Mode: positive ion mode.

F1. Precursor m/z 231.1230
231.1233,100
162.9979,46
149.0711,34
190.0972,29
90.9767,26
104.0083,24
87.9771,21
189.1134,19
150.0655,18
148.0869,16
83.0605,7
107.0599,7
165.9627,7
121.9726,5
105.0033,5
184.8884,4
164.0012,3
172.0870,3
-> Losses from the precursor: C2H2O to 189.1134. Ion formula probably C12H15N4O+. This scan alone may not settle the call. RT = 453 s

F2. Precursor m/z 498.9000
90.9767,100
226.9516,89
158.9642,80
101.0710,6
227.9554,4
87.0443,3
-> Probably not a sample metabolite as such: salt cluster ion, C7H3O10F6Na6+. RT = 456 s

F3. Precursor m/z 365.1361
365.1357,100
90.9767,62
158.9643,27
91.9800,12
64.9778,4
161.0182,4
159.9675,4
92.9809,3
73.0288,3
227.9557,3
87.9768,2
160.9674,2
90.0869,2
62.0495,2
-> Ion formula probably C20H22NaO5+. Another ion of the same compound would help confirm this. Much of the strong signal is not assigned to this ion. RT = 457 s

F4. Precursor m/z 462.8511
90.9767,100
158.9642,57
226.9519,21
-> Probably not a sample metabolite as such: salt cluster ion, C4H8O10Cl2Na6K+. RT = 458 s

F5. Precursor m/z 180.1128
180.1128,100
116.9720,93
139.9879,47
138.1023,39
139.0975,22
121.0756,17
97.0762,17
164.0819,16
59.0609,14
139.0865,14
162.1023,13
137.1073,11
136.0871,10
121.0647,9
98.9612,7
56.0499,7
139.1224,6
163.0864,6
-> Losses from the precursor: H2O to 162.1023, C2H2O to 138.1023, HNCO to 137.1073. Likely formula C9H13N3O ([M+H]+, ion C9H14N3O+). RT = 458 s

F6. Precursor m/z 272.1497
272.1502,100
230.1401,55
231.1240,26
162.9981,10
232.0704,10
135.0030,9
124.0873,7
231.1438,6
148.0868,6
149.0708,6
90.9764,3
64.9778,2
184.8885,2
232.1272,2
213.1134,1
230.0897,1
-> Losses from the precursor: C2H2O to 230.1401. Ion formula probably C14H18N5O+. Another ion of the same compound would help confirm this. RT = 459 s

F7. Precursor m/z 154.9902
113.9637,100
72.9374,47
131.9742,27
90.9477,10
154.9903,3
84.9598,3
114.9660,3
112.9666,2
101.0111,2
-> Reads as inorganic or metal-containing ion. RT = 466 s

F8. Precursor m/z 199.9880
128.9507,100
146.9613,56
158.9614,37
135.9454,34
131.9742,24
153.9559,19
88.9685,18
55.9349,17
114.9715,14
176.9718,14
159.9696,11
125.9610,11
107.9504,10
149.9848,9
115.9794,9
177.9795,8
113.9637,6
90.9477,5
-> Reads as inorganic or metal-containing ion. RT = 471 s

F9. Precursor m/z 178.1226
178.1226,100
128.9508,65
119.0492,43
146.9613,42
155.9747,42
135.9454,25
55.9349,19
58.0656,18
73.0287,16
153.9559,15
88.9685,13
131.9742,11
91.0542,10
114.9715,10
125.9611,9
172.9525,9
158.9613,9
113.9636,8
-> Losses from the precursor: C3H9N to 119.0492. The ion is C11H16NO+. Much of the strong signal is not assigned to this ion. RT = 472 s

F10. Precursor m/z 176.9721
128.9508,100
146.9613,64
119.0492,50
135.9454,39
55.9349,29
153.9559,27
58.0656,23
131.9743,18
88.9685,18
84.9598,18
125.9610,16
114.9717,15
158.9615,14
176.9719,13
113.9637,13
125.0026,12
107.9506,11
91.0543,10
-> Reads as inorganic or metal-containing ion. RT = 472 s

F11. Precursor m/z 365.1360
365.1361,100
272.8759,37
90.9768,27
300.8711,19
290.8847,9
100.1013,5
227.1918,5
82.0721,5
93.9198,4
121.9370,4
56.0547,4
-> Ion formula probably C20H22NaO5+. Another ion of the same compound would help confirm this. RT = 474 s

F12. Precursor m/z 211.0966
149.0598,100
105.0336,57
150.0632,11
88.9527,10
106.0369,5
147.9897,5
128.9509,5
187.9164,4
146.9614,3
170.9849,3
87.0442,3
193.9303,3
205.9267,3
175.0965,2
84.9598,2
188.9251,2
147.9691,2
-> Likely formula C11H14O4 ([M+H]+, ion C11H15O4+). This scan alone may not settle the call. RT = 475 s.
Candidates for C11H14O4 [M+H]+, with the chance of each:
2-(2-Hydroxyethoxy)ethyl benzoate, O=C(OCCOCCO)c1ccccc1 (18%)
2-(methoxymethoxy)ethyl benzoate, COCOCCOC(=O)c1ccccc1 (4%)
not listed (78%)

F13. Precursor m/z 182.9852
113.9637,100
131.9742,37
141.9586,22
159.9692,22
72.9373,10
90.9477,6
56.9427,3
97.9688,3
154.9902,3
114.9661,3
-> Reads as inorganic or metal-containing ion. RT = 475 s

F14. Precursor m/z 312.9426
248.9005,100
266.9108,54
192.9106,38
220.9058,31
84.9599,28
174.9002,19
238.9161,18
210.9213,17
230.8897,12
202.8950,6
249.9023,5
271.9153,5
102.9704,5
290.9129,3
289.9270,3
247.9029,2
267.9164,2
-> Reads as inorganic or metal-containing ion. RT = 477 s

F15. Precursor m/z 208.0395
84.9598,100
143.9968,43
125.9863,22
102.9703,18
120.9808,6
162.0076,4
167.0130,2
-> Probably not a sample metabolite as such: calcium adduct ion, CaC7H10N3O2+. RT = 477 s

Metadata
Organism or sample type: Homo sapiens
MS platform: Q Exactive
Run details: material: oral cavity swab; time: day 4; method: C18 reverse phase, positive ESI, Q Exactive; extract: ethanol-water (9:1)
